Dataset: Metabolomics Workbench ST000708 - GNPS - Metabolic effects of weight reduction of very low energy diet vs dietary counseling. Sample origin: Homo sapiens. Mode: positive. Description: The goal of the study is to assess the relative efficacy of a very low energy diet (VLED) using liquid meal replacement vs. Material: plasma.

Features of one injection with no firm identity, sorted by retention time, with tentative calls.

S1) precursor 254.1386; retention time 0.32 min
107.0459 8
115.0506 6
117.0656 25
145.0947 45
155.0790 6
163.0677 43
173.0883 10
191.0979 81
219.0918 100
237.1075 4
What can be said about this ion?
Ion formula probably C13H20NO4+. A better scan would help confirm this.

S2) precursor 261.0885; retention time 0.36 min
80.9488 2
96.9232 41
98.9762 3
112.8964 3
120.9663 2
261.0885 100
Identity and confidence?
Likely inorganic or metal-containing ion. Estimated probability 0.80.

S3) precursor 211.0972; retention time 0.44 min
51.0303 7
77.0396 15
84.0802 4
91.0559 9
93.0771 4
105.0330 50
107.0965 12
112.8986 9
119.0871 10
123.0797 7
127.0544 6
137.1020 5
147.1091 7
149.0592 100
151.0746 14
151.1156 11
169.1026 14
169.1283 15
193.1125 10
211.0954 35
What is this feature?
The ion is C11H15O4+. A better scan would help confirm this. Estimated probability 0.93.
Ranked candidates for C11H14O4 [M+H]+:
2-(2-Hydroxyethoxy)ethyl benzoate, O=C(OCCOCCO)c1ccccc1 (0.34)
2-(methoxymethoxy)ethyl benzoate, COCOCCOC(=O)c1ccccc1 (0.04)
none of these (0.62)
Peak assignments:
105.0330 = C7H5O+ (loss of C4H10O3)
123.0797 = C8H11O+ (loss of C3H4O3)
127.0544 = C10H7+ (loss of CH8O4)
149.0592 = C9H9O2+ (loss of C2H6O2)
151.0746 = C9H11O2+ (loss of C2H4O2)
211.0954 = C11H15O4+ (precursor)

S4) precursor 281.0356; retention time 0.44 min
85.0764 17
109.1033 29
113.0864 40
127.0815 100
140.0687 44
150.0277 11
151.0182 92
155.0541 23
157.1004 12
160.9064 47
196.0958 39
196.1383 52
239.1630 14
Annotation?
Unassigned.

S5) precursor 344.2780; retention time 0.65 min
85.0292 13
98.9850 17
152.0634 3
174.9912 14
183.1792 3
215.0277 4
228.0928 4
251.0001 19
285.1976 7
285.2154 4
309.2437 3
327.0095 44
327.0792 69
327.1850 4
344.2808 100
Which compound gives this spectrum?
The ion is C19H38NO4+. Some main peaks are unassigned, so the spectrum may be mixed.

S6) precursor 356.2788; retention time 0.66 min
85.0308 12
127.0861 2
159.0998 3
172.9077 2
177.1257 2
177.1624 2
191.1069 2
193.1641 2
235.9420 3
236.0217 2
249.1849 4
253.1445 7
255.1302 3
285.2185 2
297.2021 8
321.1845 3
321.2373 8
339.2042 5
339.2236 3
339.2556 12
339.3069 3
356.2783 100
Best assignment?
Unknown.

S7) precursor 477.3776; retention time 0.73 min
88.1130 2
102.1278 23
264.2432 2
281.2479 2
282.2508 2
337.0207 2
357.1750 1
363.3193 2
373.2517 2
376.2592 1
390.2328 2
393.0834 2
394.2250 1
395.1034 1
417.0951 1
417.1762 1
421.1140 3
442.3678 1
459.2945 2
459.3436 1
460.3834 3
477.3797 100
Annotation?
Fragments with one fitting formula: 102.1278 C6H16N+, 88.1130 C5H14N+.

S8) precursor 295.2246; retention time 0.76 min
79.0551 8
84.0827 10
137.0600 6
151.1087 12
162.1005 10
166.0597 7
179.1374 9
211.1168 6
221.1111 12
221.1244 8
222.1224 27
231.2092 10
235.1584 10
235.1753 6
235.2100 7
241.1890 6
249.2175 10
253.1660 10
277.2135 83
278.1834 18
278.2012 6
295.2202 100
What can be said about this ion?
Neutral losses: H2O to 277.2135, CH2O2 + H2O to 231.2092. Fragments with one fitting formula: 79.0551 C6H7+.

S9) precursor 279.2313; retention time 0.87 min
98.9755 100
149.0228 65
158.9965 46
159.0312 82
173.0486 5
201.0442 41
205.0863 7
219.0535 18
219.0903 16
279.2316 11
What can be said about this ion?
Ion formula probably C18H31O2+. This ion alone may not settle the call. Some main peaks are unassigned, so the spectrum may be mixed.

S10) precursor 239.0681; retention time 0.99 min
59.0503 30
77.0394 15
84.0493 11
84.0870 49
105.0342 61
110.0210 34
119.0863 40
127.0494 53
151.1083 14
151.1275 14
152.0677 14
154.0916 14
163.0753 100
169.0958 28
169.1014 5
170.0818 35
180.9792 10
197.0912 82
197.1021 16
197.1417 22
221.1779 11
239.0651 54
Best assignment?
Fragments with one fitting formula: 119.0863 C9H11+, 77.0394 C6H5+.

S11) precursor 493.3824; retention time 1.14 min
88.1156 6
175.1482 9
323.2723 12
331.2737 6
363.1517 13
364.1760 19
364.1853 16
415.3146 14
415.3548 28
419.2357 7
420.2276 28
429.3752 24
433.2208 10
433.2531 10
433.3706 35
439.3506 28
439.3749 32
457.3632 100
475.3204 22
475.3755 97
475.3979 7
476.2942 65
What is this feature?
Neutral losses: 2 H2O to 457.3632, 3 H2O to 439.3506.

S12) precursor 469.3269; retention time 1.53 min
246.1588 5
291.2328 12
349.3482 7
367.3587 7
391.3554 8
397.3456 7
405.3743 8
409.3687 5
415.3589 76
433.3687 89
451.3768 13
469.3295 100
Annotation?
Ion formula probably C28H46NaO4+. This ion alone may not settle the call.

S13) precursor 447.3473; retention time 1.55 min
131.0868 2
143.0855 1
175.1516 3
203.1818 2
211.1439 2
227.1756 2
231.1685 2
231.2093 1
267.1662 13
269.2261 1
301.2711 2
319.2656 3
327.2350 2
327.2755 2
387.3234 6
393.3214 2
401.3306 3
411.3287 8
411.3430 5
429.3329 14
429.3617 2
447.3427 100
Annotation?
Fragments with one fitting formula: 143.0855 C11H11+.

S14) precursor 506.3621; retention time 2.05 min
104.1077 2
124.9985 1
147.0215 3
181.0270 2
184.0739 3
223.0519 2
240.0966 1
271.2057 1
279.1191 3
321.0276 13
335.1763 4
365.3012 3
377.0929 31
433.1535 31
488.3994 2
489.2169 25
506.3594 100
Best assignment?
Ion formula probably C26H53NO6P+. Some main peaks are unassigned, so the spectrum may be mixed.

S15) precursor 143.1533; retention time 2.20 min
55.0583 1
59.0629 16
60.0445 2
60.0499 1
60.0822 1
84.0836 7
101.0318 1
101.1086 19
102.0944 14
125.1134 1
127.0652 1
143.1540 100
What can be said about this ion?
Ion formula probably C8H19N2+. The call may need more than this one scan.
